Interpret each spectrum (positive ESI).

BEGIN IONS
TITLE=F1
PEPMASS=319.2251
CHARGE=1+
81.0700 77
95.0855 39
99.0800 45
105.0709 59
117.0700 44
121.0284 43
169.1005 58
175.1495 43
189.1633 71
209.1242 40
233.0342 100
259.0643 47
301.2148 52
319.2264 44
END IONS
Mass differences fit H2O to 301.2148. Tentative composition C20H31O3+. Confidence 0.86.

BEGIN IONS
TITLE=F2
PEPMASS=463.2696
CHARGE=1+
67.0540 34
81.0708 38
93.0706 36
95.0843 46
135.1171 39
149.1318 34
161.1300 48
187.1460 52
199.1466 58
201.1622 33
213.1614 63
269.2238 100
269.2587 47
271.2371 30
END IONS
Small ions: 149.1318 C11H17+, 135.1171 C10H15+, 67.0540 C5H7+. No formula scored well. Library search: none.

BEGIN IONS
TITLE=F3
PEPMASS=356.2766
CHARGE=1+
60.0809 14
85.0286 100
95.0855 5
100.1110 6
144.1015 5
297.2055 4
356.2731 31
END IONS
Small ions: 95.0855 C7H11+, 85.0286 C4H5O2+, 60.0809 C3H10N+. Often a marker: 85.0286 (the acylcarnitine marker); isomers are possible. No formula scored well. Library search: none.

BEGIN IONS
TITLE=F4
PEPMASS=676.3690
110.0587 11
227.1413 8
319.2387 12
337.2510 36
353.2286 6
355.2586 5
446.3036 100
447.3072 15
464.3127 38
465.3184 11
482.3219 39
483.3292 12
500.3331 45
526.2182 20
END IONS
Tentative composition C36H54NO11+. Confidence 0.70.

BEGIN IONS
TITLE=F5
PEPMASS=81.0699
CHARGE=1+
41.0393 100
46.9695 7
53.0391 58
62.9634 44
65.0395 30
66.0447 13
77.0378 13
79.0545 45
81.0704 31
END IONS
Mass differences fit C2H4 to 53.0391. Tentative composition C6H9+. Confidence 0.73.

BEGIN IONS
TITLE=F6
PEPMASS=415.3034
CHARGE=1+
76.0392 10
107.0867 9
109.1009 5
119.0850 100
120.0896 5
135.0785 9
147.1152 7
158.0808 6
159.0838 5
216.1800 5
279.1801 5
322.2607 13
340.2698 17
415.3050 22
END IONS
Small ions: 158.0808 C7H12NO3+, 119.0850 C9H11+, 76.0392 C2H6NO2+. No formula scored well. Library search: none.

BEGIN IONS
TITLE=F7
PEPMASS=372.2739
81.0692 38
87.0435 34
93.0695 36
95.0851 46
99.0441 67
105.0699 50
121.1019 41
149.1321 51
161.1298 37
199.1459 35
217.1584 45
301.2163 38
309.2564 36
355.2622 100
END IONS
The ion is C20H38NO5+. Confidence 0.99.

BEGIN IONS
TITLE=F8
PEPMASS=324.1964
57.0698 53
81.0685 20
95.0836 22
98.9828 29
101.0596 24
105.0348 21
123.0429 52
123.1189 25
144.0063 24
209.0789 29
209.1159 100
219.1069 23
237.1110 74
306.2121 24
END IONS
Small ions: 101.0596 C5H9O2+, 57.0698 C4H9+. No formula scored well. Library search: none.

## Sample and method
Organism or sample type: Homo sapiens
Acquired on: 6545 Q-TOF LC/MS
Project: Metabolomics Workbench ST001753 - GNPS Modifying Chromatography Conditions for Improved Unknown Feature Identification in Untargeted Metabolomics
